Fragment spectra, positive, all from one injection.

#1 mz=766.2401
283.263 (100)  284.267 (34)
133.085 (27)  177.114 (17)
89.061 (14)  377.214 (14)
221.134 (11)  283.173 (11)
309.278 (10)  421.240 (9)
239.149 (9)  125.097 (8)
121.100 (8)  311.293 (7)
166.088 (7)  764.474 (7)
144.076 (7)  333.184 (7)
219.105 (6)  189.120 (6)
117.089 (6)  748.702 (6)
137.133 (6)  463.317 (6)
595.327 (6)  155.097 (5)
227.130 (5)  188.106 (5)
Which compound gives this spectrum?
Fragments with one fitting formula: 144.076 C5H10N3O2+, 137.133 C10H17+, 125.097 C8H13O+. Elutes at 409 s.

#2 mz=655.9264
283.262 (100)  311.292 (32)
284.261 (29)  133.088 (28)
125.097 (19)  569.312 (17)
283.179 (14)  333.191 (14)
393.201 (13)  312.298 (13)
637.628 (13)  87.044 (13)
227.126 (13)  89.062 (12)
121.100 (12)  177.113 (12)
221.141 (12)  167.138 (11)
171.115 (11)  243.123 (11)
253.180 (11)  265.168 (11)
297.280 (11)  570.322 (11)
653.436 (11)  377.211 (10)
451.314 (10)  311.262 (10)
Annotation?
Fragments with one fitting formula: 125.097 C8H13O+, 87.044 C4H7O2+. Elutes at 413 s.

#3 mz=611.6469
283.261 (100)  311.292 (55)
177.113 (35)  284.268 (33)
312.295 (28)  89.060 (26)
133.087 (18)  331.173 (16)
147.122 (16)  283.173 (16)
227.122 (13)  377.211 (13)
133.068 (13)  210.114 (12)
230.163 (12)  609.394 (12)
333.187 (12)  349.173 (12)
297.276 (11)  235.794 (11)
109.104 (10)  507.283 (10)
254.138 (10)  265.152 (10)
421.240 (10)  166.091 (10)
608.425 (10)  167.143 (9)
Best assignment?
Fragments with one fitting formula: 89.060 C4H9O2+. Elutes at 415 s.

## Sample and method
Species: Homo sapiens
Acquired on: maXis
This injection: side: Left; method: reverse phase C18, ESI positive, maXis Impact HD; material: face skin swab; time: clinic visit; treatment: immunosuppressant therapy after organ transplant; extract: methanol 100%; clinical group: transplant recipients, chronic illness
Title: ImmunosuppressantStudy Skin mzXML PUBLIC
